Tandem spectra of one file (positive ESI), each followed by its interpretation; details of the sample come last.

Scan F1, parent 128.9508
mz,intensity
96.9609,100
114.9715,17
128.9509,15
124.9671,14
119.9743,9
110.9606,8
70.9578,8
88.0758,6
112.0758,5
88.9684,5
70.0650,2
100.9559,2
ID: Reads as inorganic or metal-containing ion. tR 201 s.

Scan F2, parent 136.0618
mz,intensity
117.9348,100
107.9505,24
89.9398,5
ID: Ion formula probably C5H6N5+. Much of the strong signal is not assigned to this ion. tR 204 s.

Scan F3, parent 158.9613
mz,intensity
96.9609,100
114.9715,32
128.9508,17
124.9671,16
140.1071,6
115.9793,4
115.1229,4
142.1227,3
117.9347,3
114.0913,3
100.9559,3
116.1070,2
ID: Reads as inorganic or metal-containing ion. tR 206 s.

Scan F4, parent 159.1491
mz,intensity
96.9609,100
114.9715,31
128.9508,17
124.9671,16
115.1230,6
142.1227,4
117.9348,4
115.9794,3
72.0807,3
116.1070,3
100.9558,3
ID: C8H19N2O+; most likely C8H18N2O as [M+H]+. No structure assigned. Much of the strong signal is not assigned to this ion. tR 206 s.

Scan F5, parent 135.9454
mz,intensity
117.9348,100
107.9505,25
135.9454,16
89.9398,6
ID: Reads as inorganic or metal-containing ion. tR 208 s.

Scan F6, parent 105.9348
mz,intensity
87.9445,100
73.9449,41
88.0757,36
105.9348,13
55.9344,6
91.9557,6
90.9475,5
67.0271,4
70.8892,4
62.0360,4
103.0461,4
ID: Reads as inorganic or metal-containing ion. tR 210 s.

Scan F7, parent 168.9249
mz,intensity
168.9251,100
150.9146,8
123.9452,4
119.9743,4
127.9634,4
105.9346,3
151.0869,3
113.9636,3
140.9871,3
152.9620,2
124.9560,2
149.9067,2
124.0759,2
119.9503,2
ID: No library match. No formula scored well. Mass differences fit H2O to 150.9146. tR 212 s.

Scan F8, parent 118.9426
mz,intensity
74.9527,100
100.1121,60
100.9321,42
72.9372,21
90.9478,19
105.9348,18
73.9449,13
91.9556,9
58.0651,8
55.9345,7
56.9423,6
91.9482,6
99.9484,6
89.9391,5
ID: Reads as inorganic or metal-containing ion. tR 217 s.

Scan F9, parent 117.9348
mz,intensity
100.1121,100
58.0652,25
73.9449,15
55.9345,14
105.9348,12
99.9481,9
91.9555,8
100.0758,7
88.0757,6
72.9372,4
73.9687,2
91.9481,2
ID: Reads as inorganic or metal-containing ion. tR 219 s.

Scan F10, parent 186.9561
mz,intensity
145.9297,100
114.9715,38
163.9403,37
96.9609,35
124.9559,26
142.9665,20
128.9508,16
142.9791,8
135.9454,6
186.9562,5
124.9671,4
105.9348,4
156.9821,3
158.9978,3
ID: Reads as inorganic or metal-containing ion. tR 220 s.

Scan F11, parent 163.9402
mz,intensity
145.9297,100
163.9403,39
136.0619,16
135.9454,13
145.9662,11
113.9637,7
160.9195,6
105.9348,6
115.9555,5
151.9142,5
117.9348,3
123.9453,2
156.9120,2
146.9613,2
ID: Reads as inorganic or metal-containing ion. tR 222 s.

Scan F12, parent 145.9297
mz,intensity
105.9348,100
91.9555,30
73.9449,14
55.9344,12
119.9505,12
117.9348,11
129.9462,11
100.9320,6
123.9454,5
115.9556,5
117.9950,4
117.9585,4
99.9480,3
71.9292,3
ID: Reads as inorganic or metal-containing ion. tR 223 s.

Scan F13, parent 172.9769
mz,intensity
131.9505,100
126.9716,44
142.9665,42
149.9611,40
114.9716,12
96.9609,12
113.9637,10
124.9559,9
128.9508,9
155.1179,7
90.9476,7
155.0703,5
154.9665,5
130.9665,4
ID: Reads as inorganic or metal-containing ion. tR 224 s.

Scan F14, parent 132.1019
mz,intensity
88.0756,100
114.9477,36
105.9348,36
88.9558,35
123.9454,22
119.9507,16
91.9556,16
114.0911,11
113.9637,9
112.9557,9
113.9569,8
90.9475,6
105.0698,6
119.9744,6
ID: C6H14NO2+; most likely C6H13NO2 as [M+H]+. No structure assigned. Much of the strong signal is not assigned to this ion. tR 224 s.

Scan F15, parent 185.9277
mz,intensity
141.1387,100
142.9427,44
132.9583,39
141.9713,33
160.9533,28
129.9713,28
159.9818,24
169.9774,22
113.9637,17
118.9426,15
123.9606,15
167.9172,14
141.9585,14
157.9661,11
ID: Reads as inorganic or metal-containing ion. A better scan would help confirm this. tR 225 s.

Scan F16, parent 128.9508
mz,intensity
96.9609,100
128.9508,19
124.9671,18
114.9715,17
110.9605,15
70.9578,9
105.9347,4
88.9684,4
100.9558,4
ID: Reads as inorganic or metal-containing ion. tR 230 s.

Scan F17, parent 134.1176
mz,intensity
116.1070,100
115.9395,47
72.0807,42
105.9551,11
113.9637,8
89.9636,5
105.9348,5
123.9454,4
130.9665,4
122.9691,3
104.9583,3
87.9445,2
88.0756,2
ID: Ion formula probably C6H16NO2+. The call may need more than this one scan. tR 233 s.
Peak formulas, by exact mass: m/z 72.0807 C4H10N+ loss of C2H6O2; m/z 116.1070 C6H14NO+ loss of H2O

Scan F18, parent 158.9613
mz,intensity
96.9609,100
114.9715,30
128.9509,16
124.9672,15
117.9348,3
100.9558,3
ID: Reads as inorganic or metal-containing ion. tR 237 s.

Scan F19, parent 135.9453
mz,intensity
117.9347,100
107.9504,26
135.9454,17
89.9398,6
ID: Reads as inorganic or metal-containing ion. tR 239 s.

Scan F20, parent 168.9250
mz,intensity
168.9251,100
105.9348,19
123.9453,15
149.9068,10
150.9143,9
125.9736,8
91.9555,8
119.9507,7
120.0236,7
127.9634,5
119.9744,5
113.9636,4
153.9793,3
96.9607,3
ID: Reads as inorganic or metal-containing ion. tR 243 s.

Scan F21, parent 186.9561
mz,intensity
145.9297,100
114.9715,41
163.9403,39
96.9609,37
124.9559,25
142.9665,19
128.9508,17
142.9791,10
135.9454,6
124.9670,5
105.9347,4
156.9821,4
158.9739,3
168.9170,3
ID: Reads as inorganic or metal-containing ion. tR 253 s.

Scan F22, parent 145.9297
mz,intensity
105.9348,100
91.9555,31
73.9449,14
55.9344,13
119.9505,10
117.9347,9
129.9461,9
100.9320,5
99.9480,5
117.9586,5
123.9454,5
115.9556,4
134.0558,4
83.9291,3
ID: Reads as inorganic or metal-containing ion. tR 256 s.

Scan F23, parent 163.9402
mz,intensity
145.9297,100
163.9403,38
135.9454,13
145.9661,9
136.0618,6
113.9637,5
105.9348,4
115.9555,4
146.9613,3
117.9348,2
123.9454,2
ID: Reads as inorganic or metal-containing ion. tR 257 s.

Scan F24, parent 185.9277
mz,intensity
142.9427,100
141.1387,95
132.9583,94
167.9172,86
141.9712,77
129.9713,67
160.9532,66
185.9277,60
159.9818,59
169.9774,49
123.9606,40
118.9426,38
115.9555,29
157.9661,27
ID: Reads as inorganic or metal-containing ion. A better scan would help confirm this. tR 258 s.

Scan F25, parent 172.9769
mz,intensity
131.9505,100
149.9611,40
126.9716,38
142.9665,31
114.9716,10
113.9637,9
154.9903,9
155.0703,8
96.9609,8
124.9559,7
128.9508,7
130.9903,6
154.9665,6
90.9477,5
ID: Reads as inorganic or metal-containing ion. tR 259 s.

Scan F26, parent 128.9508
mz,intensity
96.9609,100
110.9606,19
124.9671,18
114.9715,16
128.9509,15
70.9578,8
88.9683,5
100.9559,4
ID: Reads as inorganic or metal-containing ion. tR 261 s.

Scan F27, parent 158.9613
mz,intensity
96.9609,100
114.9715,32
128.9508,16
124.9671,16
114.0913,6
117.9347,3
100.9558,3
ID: Reads as inorganic or metal-containing ion. tR 273 s.

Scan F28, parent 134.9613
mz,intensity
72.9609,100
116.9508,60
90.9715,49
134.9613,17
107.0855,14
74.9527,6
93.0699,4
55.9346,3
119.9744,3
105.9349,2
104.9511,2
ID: Reads as inorganic or metal-containing ion. tR 286 s.

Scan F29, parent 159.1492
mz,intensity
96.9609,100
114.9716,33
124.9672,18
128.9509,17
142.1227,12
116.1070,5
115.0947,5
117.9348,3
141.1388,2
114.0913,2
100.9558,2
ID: C8H19N2O+; most likely C8H18N2O as [M+H]+. No structure assigned. Much of the strong signal is not assigned to this ion. tR 290 s.

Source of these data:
Source given for the study: environmental samples
Instrument: LTQ Orbitrap Velos Pro
Material: stream water
Setting: West Elk stream
Microcosm type: abiotic
Treatment: DBNPA biocide
Time: day 28
Health: hydraulic fracturing unimpacted
Dataset: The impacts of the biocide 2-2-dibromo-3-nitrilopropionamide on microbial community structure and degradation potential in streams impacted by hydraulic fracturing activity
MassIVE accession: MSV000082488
